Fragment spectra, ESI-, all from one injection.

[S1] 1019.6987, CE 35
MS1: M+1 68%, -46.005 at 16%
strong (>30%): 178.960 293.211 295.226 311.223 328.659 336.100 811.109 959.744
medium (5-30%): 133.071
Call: Ion formula probably C58H99O14-. Confidence 0.36. RT 268 s.
Peak assignments: 293.211 C18H29O3- | 295.226 C18H31O3- | 311.223 C18H31O4-

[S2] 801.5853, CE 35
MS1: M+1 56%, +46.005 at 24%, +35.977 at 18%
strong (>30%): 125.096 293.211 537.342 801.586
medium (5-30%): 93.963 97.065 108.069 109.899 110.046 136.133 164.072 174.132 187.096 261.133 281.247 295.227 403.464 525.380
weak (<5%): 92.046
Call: Ion formula probably C48H81O9-. RT 268 s.
Peak assignments: 97.065 C6H9O- | 125.096 C8H13O- | 187.096 C9H15O4- | 261.133 C12H21O6- | 281.247 C18H33O2- | 293.211 C18H29O3- | 295.227 C18H31O3- | 525.380 C30H53O7- | 537.342 C30H49O8- | 801.586 precursor

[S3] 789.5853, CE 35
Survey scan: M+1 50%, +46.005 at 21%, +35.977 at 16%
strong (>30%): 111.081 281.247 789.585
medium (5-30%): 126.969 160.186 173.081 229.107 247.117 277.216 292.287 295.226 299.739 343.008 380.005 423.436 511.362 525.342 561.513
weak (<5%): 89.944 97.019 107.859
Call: Ion C47H81O9-, likely [M-H]- of C47H82O9; structure open. Confidence 0.75. RT 268 s.
Peak assignments: 111.081 C7H11O- | 173.081 C8H13O4- | 229.107 C11H17O5- | 247.117 C11H19O6- | 277.216 C18H29O2- | 281.247 C18H33O2- | 295.226 C18H31O3- | 511.362 C29H51O7- | 525.342 C29H49O8- | 561.513 C33H69O6- | 789.585 precursor

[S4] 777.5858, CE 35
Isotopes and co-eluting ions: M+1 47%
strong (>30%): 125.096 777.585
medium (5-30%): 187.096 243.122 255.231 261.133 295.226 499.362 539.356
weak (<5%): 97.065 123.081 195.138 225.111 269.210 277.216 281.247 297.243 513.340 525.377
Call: Ion formula probably C46H81O9-. RT 269 s.
Peak assignments: 97.065 C6H9O- | 123.081 C8H11O- | 125.096 C8H13O- | 187.096 C9H15O4- | 195.138 C12H19O2- | 243.122 C12H19O5- | 255.231 C16H31O2- | 261.133 C12H21O6- | 269.210 C16H29O3- | 277.216 C18H29O2- | 281.247 C18H33O2- | 295.226 C18H31O3- | 499.362 C28H51O7- | 513.340 C28H49O8- | 525.377 C30H53O7- | 539.356 C30H51O8- | 777.585 precursor

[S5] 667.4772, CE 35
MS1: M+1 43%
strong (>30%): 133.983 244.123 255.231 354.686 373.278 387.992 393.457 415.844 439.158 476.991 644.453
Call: Ion formula probably C38H67O9-. This ion alone may not settle the call. Some main peaks are unassigned, so the spectrum may be mixed. RT 269 s.

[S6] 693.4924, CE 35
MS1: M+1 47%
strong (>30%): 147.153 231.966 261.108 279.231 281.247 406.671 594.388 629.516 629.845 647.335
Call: Ion formula probably C38H68F3O7-. This ion alone may not settle the call. RT 269 s.

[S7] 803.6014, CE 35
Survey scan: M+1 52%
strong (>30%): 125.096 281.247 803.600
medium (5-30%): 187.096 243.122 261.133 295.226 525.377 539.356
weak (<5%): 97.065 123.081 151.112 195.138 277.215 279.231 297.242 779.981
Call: Ion formula probably C48H83O9-. RT 270 s.
Peak assignments: 123.081 C8H11O- | 125.096 C8H13O- | 187.096 C9H15O4- | 195.138 C12H19O2- | 243.122 C12H19O5- | 261.133 C12H21O6- | 277.215 C18H29O2- | 279.231 C18H31O2- | 281.247 C18H33O2- | 295.226 C18H31O3- | 525.377 C30H53O7- | 539.356 C30H51O8- | 803.600 precursor

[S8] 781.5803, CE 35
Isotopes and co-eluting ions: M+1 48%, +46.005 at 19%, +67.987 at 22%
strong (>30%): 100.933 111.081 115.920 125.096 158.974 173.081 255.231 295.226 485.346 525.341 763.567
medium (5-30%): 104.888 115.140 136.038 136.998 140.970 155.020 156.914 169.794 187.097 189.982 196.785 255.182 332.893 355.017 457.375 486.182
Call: Ion formula probably C45H81O10-. Confidence 0.67. RT 271 s.
Peak assignments: 111.081 C7H11O- | 125.096 C8H13O- | 155.020 C3H7O7- | 173.081 C8H13O4- | 187.097 C9H15O4- | 255.231 C16H31O2- | 295.226 C18H31O3- | 485.346 C27H49O7- | 525.341 C29H49O8- | 763.567 C45H79O9- (H2O lost)

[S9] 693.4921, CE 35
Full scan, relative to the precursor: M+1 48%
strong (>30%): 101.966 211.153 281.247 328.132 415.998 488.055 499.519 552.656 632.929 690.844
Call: Ion formula probably C38H68F3O7-. This ion alone may not settle the call. Some main peaks are unassigned, so the spectrum may be mixed. RT 271 s.

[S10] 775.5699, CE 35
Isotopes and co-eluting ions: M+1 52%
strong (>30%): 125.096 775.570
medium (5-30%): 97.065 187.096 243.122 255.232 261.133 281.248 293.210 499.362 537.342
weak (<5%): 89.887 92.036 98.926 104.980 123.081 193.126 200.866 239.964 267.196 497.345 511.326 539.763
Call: Ion C46H79O9-, likely [M-H]- of C46H80O9; structure open. Confidence 0.87. RT 271 s.
Peak assignments: 97.065 C6H9O- | 123.081 C8H11O- | 125.096 C8H13O- | 187.096 C9H15O4- | 243.122 C12H19O5- | 255.232 C16H31O2- | 261.133 C12H21O6- | 267.196 C16H27O3- | 281.248 C18H33O2- | 293.210 C18H29O3- | 497.345 C28H49O7- | 499.362 C28H51O7- | 511.326 C28H47O8- | 537.342 C30H49O8- | 775.570 precursor

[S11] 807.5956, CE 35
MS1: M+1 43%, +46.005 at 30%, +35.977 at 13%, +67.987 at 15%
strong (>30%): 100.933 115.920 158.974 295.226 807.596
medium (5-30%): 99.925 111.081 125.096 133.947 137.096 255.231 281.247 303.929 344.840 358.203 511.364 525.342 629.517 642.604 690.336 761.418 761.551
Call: Ion formula probably C47H83O10-. This ion alone may not settle the call. Some main peaks are unassigned, so the spectrum may be mixed. RT 271 s.

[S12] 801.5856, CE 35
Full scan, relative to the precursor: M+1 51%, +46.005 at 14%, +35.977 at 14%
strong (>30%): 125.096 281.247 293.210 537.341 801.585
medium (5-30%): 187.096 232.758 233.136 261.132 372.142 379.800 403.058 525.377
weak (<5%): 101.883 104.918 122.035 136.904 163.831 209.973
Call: Ion formula probably C48H81O9-. RT 271 s.
Peak assignments: 125.096 C8H13O- | 187.096 C9H15O4- | 261.132 C12H21O6- | 281.247 C18H33O2- | 293.210 C18H29O3- | 525.377 C30H53O7- | 537.341 C30H49O8- | 801.585 precursor

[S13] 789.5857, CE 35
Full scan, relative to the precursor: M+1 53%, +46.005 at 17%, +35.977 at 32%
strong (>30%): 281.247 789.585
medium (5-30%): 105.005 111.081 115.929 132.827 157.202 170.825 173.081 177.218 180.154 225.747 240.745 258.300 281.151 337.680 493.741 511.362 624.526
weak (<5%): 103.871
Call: Ion formula probably C47H81O9-. This scan alone may not settle the call. RT 271 s.

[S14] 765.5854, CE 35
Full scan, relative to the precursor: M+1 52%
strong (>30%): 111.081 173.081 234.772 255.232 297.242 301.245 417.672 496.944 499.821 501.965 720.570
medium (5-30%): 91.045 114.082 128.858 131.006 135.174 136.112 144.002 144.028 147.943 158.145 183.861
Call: Ion formula probably C45H81O9-. This scan alone may not settle the call. Some main peaks are unassigned, so the spectrum may be mixed. RT 272 s.

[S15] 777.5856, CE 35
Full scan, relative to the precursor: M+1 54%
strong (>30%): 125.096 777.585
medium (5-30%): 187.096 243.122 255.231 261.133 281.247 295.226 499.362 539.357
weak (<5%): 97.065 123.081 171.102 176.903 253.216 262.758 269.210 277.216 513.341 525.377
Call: Ion formula probably C46H81O9-. RT 272 s.
Peak assignments: 97.065 C6H9O- | 125.096 C8H13O- | 171.102 C9H15O3- | 187.096 C9H15O4- | 243.122 C12H19O5- | 253.216 C16H29O2- | 255.231 C16H31O2- | 261.133 C12H21O6- | 269.210 C16H29O3- | 277.216 C18H29O2- | 281.247 C18H33O2- | 295.226 C18H31O3- | 499.362 C28H51O7- | 513.341 C28H49O8- | 525.377 C30H53O7- | 539.357 C30H51O8- | 777.585 precursor

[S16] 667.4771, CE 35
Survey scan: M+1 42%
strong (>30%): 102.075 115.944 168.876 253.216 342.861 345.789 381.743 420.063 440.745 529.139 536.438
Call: Ion formula probably C38H67O9-. This ion alone may not settle the call. Some main peaks are unassigned, so the spectrum may be mixed. RT 272 s.

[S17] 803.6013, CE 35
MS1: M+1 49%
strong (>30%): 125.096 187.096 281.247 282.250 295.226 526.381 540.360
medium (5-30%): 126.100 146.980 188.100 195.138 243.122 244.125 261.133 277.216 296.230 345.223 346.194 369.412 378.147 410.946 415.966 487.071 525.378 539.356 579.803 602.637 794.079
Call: Ion formula probably C48H83O9-. RT 273 s.
Peak assignments: 125.096 C8H13O- | 187.096 C9H15O4- | 195.138 C12H19O2- | 243.122 C12H19O5- | 261.133 C12H21O6- | 277.216 C18H29O2- | 281.247 C18H33O2- | 295.226 C18H31O3- | 345.223 C25H29O- | 369.412 C25H53O- | 525.378 C30H53O7- | 539.356 C30H51O8-

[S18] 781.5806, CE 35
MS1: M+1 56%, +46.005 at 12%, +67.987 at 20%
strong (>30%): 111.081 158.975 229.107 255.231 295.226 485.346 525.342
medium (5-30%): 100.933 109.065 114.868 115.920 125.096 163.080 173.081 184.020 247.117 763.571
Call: Ion formula probably C45H81O10-. Confidence 0.67. RT 274 s.
Peak assignments: 109.065 C7H9O- | 111.081 C7H11O- | 125.096 C8H13O- | 173.081 C8H13O4- | 229.107 C11H17O5- | 247.117 C11H19O6- | 255.231 C16H31O2- | 295.226 C18H31O3- | 485.346 C27H49O7- | 525.342 C29H49O8- | 763.571 C45H79O9- (H2O lost)

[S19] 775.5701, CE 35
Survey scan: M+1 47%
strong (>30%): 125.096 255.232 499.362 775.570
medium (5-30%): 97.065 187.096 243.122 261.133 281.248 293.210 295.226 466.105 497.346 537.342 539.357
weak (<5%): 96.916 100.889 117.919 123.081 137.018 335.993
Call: Ion C46H79O9-, likely [M-H]- of C46H80O9; structure open. Confidence 0.87. RT 274 s.
Peak assignments: 97.065 C6H9O- | 123.081 C8H11O- | 125.096 C8H13O- | 187.096 C9H15O4- | 243.122 C12H19O5- | 255.232 C16H31O2- | 261.133 C12H21O6- | 281.248 C18H33O2- | 293.210 C18H29O3- | 295.226 C18H31O3- | 497.346 C28H49O7- | 499.362 C28H51O7- | 537.342 C30H49O8- | 539.357 C30H51O8- | 775.570 precursor

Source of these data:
Organism or sample type: Homo sapiens
Mass spectrometer: Obitrap ID-X Tribrid
Sample metadata: time: 872 days post-mortem; clinical group: deceased body donor; material: tibial bone; method: HILIC, negative ESI, metabolomics; decomposition stage: Skeletonised
Dataset: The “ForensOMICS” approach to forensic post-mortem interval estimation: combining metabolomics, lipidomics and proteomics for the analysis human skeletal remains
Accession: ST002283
